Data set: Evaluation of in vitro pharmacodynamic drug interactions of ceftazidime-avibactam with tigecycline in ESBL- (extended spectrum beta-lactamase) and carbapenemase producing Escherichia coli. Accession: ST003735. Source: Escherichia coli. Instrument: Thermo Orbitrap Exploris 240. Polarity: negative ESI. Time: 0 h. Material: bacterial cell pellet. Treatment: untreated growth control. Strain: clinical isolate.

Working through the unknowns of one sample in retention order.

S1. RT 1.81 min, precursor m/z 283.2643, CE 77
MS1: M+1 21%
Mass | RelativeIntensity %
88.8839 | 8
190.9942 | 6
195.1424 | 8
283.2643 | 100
Ion formula probably C18H35O2-.

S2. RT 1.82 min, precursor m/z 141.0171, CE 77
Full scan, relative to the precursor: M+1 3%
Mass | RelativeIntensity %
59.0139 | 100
Ion formula probably C4H6NaO4-. Another ion of the same compound would help confirm this.
Peaks:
59.0139 C2H3O2- loss of C2H3NaO2

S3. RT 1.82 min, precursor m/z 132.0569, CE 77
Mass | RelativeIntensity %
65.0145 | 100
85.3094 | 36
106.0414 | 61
Likely formula C7H7N3 ([M-H]-, ion C7H6N3-). A better scan would help confirm this.
Peaks:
65.0145 C3HN2- loss of C4H5N
106.0414 C5H4N3- loss of C2H2
Chance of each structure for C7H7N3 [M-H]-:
4-(1H-imidazol-5-yl)but-3-enenitrile, N#CCC=Cc1cnc[nH]1: 0.14
4-(1H-pyrazol-5-yl)but-3-enenitrile, N#CCC=Cc1ccn[nH]1: 0.04
something else: 0.82

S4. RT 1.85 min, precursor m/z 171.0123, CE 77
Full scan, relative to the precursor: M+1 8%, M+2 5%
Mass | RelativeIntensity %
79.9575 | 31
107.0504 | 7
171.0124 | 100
[M-H]- of C7H8O3S, probably p-Toluenesulfonic acid, Cc1ccc(S(=O)(=O)O)cc1. Likely class: Benzene and substituted derivatives.
Peaks:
107.0504 C7H7O- loss of O2S
171.0124 C7H7O3S- precursor
Chance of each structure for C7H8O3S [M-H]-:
p-Toluenesulfonic acid, Cc1ccc(S(=O)(=O)O)cc1: 0.88
2-Methylbenzenesulfonic acid, Cc1ccccc1S(=O)(=O)O: 0.05
something else: 0.07

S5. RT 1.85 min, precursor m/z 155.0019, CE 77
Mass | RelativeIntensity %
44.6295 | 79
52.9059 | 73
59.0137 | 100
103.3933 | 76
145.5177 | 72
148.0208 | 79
Ion formula probably C3H7O5S-. A better scan would help confirm this. Much of the strong signal is not assigned to this ion.

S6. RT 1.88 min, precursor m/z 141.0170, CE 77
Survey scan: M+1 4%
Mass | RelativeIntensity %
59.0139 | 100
The ion is C4H6NaO4-. Another ion of the same compound would help confirm this.
Peaks:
59.0139 C2H3O2- loss of C2H3NaO2

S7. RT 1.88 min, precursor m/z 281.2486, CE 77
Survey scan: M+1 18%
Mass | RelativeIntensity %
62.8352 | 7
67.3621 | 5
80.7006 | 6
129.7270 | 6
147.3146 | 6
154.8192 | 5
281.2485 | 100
The ion is C18H33O2-. A better scan would help confirm this.

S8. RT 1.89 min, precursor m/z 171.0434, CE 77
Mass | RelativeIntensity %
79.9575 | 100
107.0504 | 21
Ion formula probably C9H8NaO2-. Another ion of the same compound would help confirm this. The spectrum may be mixed.

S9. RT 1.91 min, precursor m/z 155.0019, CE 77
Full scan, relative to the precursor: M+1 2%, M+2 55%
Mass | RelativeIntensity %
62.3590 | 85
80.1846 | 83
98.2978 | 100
Ion formula probably C3H7O5S-. A better scan would help confirm this. Much of the strong signal is not assigned to this ion.

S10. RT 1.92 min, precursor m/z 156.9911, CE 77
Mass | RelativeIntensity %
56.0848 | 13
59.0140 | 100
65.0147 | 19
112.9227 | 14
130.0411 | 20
Mass differences fit H3PO4 to 59.0140. No formula scored well. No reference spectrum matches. The spectrum may be mixed.

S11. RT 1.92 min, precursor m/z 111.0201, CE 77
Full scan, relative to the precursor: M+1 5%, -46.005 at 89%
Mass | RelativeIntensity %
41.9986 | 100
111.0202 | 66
The ion is C4H3N2O2-. A better scan would help confirm this.
Peaks:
41.9986 CNO- loss of C3H3NO
111.0202 C4H3N2O2- precursor

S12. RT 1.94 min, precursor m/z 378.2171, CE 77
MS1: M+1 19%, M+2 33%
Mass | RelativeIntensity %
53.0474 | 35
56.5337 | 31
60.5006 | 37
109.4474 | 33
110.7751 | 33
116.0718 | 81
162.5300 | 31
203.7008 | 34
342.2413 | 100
The ion is C17H33ClN3O4-. A better scan would help confirm this.

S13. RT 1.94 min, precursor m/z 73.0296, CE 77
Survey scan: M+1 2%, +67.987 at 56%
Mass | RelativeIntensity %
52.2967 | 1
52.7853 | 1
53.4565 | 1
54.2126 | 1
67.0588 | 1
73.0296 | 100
The ion is C3H5O2-. A better scan would help confirm this.

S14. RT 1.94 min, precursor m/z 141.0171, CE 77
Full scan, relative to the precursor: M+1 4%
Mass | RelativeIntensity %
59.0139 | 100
Ion formula probably C4H6NaO4-. Another ion of the same compound would help confirm this.
Peaks:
59.0139 C2H3O2- loss of C2H3NaO2

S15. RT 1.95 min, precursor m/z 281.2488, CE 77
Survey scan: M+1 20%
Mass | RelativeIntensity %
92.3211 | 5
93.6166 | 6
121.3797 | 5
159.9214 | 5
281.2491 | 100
The ion is C18H33O2-. A better scan would help confirm this.
